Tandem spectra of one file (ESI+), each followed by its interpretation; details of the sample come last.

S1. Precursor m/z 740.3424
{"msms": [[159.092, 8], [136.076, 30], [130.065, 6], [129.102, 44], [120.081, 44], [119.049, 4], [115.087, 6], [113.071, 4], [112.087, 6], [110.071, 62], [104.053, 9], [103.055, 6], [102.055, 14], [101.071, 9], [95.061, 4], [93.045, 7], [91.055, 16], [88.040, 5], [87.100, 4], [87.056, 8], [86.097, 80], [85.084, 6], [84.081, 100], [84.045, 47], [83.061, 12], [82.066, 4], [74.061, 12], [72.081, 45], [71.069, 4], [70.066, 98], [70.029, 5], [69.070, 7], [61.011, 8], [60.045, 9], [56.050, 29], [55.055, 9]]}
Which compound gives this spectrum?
Fragments with one fitting formula: 159.092 C10H11N2+, 130.065 C9H8N+, 120.081 C8H10N+, 115.087 C5H11N2O+, 112.087 C5H10N3+, 110.071 C5H8N3+, 103.055 C8H7+, 102.055 C4H8NO2+, 101.071 C4H9N2O+, 93.045 C5H5N2+, 91.055 C7H7+, 88.040 C3H6NO2+, 87.056 C3H7N2O+, 86.097 C5H12N+, 84.081 C5H10N+, 84.045 C4H6NO+, 83.061 C4H7N2+, 74.061 C3H8NO+, 72.081 C4H10N+, 70.066 C4H8N+, 69.070 C5H9+, 60.045 C2H6NO+, 56.050 C3H6N+, 55.055 C4H7+. Often a marker: 120.081 (phenylalanine immonium), 110.071 (histidine immonium), 91.055 (benzyl or tropylium); isomers are possible. Ranked ion formulas (unconfirmed): C31H54N3O17+ 0.11. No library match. Elutes at 363 s.

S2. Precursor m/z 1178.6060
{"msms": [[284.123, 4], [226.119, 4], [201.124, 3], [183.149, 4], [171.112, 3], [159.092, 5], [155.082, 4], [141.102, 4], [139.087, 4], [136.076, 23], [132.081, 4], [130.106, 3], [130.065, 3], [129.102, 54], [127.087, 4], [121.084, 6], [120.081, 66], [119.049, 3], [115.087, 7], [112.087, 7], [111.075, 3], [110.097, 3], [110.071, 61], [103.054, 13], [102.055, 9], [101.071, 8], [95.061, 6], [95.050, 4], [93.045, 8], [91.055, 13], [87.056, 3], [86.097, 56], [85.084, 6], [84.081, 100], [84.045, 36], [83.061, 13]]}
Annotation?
Fragments with one fitting formula: 120.081 C8H10N+, 115.087 C5H11N2O+, 112.087 C5H10N3+, 110.071 C5H8N3+, 103.054 C8H7+, 102.055 C4H8NO2+, 101.071 C4H9N2O+, 95.061 C5H7N2+, 93.045 C5H5N2+, 91.055 C7H7+, 86.097 C5H12N+, 84.081 C5H10N+, 84.045 C4H6NO+, 83.061 C4H7N2+. Often a marker: 120.081 (phenylalanine immonium), 110.071 (histidine immonium), 86.097 (leucine or isoleucine immonium); isomers are possible. No confident formula. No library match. Elutes at 362 s.

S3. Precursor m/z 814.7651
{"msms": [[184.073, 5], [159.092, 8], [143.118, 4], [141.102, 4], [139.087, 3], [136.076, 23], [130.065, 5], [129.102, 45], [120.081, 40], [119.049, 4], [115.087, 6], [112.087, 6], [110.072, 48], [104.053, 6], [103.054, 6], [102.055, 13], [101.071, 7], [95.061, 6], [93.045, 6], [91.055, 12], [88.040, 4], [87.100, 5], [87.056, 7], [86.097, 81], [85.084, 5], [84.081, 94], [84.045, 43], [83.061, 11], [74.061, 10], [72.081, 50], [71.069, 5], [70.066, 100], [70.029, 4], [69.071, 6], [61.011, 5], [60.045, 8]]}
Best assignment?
Fragments with one fitting formula: 159.092 C10H11N2+, 130.065 C9H8N+, 120.081 C8H10N+, 115.087 C5H11N2O+, 112.087 C5H10N3+, 110.072 C5H8N3+, 103.054 C8H7+, 102.055 C4H8NO2+, 101.071 C4H9N2O+, 95.061 C5H7N2+, 93.045 C5H5N2+, 91.055 C7H7+, 87.056 C3H7N2O+, 86.097 C5H12N+, 84.081 C5H10N+, 84.045 C4H6NO+, 83.061 C4H7N2+, 74.061 C3H8NO+, 72.081 C4H10N+, 70.066 C4H8N+, 69.071 C5H9+, 60.045 C2H6NO+. Often a marker: 120.081 (phenylalanine immonium), 110.072 (histidine immonium), 84.081 (lysine or pipecolate immonium); isomers are possible. No confident formula. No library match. Elutes at 363 s.

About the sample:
Sample origin: Golden Syrian hamster
Mass spectrometer: Q Exactive Plus
Sample: treatment: no antibiotics; material: liver; method: C8 column, positive mode, Q Exactive Plus; health: infected with Leishmania donovani
Study: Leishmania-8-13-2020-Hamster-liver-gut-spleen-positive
